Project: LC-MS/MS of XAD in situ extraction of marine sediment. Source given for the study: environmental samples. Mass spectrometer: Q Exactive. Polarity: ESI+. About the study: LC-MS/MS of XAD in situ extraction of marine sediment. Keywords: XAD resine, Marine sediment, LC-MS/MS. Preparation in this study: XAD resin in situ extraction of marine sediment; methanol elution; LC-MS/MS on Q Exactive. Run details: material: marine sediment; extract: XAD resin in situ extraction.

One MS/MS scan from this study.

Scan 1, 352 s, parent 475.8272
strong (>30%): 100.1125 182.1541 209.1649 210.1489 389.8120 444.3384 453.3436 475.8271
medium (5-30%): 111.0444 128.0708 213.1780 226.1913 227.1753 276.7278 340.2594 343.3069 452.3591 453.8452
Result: Small ions: 128.0708 C6H10NO2+, 111.0444 C6H7O2+, 100.1125 C6H14N+. No formula scored well. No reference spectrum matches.
